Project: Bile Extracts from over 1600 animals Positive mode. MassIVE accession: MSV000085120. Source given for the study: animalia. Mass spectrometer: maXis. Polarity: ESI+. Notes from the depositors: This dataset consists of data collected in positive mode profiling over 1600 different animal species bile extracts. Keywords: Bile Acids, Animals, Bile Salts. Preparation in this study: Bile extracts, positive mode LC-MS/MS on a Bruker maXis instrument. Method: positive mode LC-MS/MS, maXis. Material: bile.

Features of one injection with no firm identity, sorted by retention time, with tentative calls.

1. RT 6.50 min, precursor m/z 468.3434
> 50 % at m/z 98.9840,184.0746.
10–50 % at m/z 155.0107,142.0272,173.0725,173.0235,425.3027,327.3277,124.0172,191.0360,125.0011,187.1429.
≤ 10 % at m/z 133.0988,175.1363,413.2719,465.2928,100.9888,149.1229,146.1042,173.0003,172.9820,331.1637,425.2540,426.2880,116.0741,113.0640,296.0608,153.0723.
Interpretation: Ion formula probably C23H51NO6P+. Estimated probability 0.78.
Assigned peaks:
98.9840: H4O4P+
327.3277: C21H43O2+
425.3027: C21H46O6P+ (loss of C2H5N)

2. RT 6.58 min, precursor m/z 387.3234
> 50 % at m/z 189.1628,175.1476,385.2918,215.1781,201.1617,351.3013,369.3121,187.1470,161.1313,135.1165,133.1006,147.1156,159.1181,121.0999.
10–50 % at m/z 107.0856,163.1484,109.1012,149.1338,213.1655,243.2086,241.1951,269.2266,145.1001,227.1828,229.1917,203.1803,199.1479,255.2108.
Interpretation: Ion formula probably C26H43O2+. Estimated probability 0.89.
Candidates, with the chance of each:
CCC(=O)CCC(C)C1CCC2C3CC=C4CC(O)CCC4(C)C3CCC12C as [M+H]+ 8%
CC(=O)C(C)CC(C)C1CCC2C3C(O)CC4CC(O)CCC4(C)C3CCC12C as [M+H-H2O]+ 4%
CC(=O)CCCC(C)C1CCC2C3CC=C4CC(O)CCC4(C)C3CCC12C as [M+H]+ 3%
something else 85%
Assigned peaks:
107.0856: C8H11+
109.1012: C8H13+
121.0999: C9H13+
133.1006: C10H13+
135.1165: C10H15+
145.1001: C11H13+
147.1156: C11H15+
161.1313: C12H17+
163.1484: C12H19+
175.1476: C13H19+
187.1470: C14H19+
189.1628: C14H21+
199.1479: C15H19+
201.1617: C15H21+
203.1803: C15H23+
215.1781: C16H23+
241.1951: C18H25+
243.2086: C18H27+
255.2108: C19H27+
269.2266: C20H29+
351.3013: C26H39+ (loss of 2 H2O)
369.3121: C26H41O+ (loss of H2O)

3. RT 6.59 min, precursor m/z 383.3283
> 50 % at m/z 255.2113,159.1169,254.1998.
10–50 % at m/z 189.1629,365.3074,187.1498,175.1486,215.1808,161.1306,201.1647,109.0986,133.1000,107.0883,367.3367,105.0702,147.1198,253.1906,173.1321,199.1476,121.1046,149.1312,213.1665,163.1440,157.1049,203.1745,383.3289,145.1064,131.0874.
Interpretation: The ion is C27H43O+. A better scan would help confirm this. Estimated probability 0.95.
Candidates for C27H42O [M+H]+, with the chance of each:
7-dehydrodesmosterol, CC(C)=CCCC(C)C1CCC2C3=CC=C4CC(O)CCC4(C)C3CCC21C 9%
CC(C)=CC=CC(C)C1CCC2C3CC=C4CC(O)CCC4(C)C3CCC12C 7%
Cholesta-5,20,24-trien-3-ol, (3.beta.)-, C=C(CCC=C(C)C)C1CCC2C3CC=C4CC(O)CCC4(C)C3CCC12C 3%
something else 81%
Assigned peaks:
105.0702: C8H9+
133.1000: C10H13+
149.1312: C11H17+
159.1169: C12H15+
161.1306: C12H17+
173.1321: C13H17+
175.1486: C13H19+
189.1629: C14H21+
199.1476: C15H19+
201.1647: C15H21+
255.2113: C19H27+
383.3289: C27H43O+ precursor
